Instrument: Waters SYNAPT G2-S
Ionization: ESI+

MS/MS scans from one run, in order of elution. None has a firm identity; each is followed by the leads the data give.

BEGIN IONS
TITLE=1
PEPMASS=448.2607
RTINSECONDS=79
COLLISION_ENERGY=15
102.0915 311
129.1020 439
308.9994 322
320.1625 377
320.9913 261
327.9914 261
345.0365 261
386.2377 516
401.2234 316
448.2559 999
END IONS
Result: Likely multiply charged ion. This ion alone may not settle the call. Estimated probability 0.90. The spectrum may be mixed.

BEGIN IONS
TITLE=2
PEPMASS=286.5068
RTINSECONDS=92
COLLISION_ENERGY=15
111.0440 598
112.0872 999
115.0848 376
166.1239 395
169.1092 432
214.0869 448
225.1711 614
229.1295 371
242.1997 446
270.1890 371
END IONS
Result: No annotation.

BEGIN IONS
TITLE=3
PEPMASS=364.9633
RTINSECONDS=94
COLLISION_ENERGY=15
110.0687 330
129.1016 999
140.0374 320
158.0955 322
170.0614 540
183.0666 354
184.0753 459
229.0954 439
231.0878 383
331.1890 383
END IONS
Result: Unknown. The spectrum may be mixed.

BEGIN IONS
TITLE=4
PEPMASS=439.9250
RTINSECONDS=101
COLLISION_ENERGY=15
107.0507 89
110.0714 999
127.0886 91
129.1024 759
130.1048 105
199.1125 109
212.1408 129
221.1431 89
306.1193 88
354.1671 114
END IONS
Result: No confident match or formula. The spectrum may be mixed.

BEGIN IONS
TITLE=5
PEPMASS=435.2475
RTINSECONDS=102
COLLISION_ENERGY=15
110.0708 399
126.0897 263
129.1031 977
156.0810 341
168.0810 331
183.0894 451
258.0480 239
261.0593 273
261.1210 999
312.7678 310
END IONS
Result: Small ions: 156.0810 C11H10N+. The spectrum may be mixed.

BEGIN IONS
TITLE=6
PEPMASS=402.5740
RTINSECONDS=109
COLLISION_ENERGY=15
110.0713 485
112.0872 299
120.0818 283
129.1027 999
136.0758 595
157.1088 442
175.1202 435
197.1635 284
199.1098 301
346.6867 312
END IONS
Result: Small ions: 120.0818 C8H10N+. Commonly read as 120.0818 (phenylalanine immonium), though other structures fit. The spectrum may be mixed.

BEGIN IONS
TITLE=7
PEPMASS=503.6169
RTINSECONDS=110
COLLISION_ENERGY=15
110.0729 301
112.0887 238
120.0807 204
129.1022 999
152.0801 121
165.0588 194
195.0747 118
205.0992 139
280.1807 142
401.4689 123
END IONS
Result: Small ions: 120.0807 C8H10N+. Commonly read as 120.0807 (phenylalanine immonium), though other structures fit. The spectrum may be mixed.

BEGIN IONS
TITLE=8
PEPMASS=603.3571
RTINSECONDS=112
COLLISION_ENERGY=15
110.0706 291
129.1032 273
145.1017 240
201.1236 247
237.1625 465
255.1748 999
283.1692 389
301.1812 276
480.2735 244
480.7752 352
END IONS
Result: Small ions: 145.1017 C11H13+, 129.1032 C6H13N2O+. The spectrum may be mixed.

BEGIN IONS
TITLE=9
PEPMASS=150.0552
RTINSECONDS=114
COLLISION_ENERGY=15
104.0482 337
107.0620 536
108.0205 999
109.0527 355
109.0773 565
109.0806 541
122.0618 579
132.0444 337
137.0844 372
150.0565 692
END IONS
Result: Best ion formula, uncertain: C8H8NO2+. Some main peaks are unassigned, so the spectrum may be mixed.

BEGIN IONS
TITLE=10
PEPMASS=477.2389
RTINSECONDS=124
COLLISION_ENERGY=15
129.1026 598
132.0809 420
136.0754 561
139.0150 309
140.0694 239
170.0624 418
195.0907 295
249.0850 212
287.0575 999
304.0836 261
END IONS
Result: Small ions: 132.0809 C9H10N+. The spectrum may be mixed.

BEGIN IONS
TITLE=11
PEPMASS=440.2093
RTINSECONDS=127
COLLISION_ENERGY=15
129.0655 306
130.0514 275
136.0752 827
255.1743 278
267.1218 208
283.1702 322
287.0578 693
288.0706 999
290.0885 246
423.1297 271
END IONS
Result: Unknown.

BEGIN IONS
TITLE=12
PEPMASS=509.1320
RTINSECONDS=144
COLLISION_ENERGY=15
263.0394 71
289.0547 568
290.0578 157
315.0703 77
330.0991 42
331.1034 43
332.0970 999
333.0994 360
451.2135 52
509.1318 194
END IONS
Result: Candidate ion formulas, none certain: C22H26N2O10P+ (92% of fragment height).

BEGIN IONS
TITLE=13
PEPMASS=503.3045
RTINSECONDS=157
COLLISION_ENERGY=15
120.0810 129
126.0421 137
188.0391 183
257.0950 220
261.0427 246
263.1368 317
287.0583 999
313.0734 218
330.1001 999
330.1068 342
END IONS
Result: Small ions: 120.0810 C8H10N+.

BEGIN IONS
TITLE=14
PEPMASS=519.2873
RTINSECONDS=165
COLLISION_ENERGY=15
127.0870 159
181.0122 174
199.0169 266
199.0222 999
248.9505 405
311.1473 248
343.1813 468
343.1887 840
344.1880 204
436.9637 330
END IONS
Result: Not annotated. The spectrum may be mixed.

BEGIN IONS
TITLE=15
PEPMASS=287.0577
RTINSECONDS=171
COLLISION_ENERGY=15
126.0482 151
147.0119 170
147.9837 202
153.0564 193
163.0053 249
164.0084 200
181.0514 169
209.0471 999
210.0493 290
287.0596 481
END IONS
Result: Not annotated.

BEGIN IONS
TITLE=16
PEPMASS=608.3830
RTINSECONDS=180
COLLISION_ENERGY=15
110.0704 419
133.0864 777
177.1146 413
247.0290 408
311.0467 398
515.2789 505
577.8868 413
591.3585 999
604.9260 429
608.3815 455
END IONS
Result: The ion is C26H58NO14+. This scan alone may not settle the call.

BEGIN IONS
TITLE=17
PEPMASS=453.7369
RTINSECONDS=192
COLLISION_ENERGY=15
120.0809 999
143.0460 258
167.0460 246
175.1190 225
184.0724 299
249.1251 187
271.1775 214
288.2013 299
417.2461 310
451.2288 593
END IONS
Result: Small ions: 120.0809 C8H10N+. Commonly read as 120.0809 (phenylalanine immonium), though other structures fit.

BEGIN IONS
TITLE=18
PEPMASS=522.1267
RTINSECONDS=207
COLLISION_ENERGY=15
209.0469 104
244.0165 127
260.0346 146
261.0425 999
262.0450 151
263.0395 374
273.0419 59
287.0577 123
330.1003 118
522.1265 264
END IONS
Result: Candidate ion formulas, none certain: C20H28NO13S+ (100% of fragment height).

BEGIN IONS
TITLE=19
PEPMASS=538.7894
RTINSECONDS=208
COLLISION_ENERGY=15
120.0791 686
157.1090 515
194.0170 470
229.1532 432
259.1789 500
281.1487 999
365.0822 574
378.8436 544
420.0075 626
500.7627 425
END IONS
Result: Unknown.

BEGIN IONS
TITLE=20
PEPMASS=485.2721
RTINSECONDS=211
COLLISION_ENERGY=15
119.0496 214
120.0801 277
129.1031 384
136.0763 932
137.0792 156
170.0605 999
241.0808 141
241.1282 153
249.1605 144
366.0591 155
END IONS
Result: No annotation. The spectrum may be mixed.

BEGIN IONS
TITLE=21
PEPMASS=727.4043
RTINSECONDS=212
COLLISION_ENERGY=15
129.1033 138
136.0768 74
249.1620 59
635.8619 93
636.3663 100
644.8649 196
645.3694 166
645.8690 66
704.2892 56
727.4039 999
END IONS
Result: Small ions: 136.0768 C8H10NO+, 129.1033 C6H13N2O+. Commonly read as 136.0768 (tyrosine immonium), though other structures fit.

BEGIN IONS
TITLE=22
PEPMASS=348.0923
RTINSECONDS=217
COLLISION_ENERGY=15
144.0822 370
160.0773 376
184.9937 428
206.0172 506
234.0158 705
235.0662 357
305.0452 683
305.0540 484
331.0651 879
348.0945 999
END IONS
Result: Best ion formula, uncertain: C17H17ClN3O3+. The selected precursor is its M+2 isotope peak.

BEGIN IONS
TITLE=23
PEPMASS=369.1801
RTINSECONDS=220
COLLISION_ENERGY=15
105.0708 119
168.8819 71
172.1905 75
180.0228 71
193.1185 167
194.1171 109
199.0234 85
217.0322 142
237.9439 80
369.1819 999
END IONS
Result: Best ion formula, uncertain: C21H25N2O4+. This scan alone may not settle the call.

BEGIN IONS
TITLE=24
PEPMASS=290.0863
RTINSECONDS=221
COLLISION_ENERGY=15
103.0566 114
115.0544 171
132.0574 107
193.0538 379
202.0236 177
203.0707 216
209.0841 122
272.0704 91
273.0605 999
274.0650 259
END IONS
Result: Precursor loses NH3 to 273.0605. Small ions: 115.0544 C9H7+. Candidate ion formulas, none certain: C15H16NO3S+ (76% of fragment height).

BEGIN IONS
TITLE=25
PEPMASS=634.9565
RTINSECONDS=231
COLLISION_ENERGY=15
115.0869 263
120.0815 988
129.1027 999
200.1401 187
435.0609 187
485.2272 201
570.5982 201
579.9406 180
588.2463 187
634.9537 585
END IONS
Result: Small ions: 120.0815 C8H10N+, 115.0869 C5H11N2O+. Commonly read as 120.0815 (phenylalanine immonium), though other structures fit. The spectrum may be mixed.

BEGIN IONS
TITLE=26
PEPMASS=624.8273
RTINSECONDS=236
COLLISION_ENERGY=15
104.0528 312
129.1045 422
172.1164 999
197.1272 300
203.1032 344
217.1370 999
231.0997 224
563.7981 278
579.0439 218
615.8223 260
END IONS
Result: No confident match or formula.

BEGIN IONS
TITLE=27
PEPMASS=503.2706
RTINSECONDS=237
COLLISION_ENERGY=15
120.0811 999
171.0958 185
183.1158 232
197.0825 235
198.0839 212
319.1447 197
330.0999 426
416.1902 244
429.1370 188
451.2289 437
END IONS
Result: Small ions: 120.0811 C8H10N+. Commonly read as 120.0811 (phenylalanine immonium), though other structures fit.

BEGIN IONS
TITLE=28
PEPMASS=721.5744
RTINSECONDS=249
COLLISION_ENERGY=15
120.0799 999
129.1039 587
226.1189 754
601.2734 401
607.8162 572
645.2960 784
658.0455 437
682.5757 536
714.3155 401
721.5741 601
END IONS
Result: Likely multiply charged ion. This ion alone may not settle the call. Estimated probability 0.90. The spectrum may be mixed.

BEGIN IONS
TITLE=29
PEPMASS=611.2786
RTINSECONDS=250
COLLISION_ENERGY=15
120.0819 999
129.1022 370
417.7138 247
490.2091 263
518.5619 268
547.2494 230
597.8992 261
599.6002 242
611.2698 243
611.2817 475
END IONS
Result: Small ions: 120.0819 C8H10N+. Commonly read as 120.0819 (phenylalanine immonium), though other structures fit. The spectrum may be mixed.

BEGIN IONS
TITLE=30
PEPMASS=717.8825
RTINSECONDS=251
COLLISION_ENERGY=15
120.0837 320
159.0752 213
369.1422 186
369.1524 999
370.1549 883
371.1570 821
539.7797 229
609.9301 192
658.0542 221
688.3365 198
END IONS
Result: Likely multiply charged ion. This ion alone may not settle the call. Estimated probability 0.90. The spectrum may be mixed.

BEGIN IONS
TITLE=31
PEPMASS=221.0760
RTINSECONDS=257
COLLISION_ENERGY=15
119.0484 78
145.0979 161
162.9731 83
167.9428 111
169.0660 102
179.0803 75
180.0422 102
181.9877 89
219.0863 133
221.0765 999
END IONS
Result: No annotation.

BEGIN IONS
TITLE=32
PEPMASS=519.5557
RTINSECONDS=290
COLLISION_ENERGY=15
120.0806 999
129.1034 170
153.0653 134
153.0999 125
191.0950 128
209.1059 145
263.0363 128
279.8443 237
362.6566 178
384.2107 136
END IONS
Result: Small ions: 129.1034 C6H13N2O+. The spectrum may be mixed.

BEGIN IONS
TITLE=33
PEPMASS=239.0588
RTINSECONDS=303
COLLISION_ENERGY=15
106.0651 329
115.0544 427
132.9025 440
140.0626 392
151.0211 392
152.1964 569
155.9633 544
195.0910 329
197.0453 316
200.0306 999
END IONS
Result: Small ions: 115.0544 C9H7+, 106.0651 C7H8N+. The spectrum may be mixed.

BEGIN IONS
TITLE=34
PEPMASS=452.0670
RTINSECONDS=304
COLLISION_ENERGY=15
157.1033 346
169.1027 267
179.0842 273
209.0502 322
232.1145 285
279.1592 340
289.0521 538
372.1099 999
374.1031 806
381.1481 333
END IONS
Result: Precursor loses SO3 to 372.1099. Candidate ion formulas, none certain: C16H22NO10S2+ (72% of fragment height).
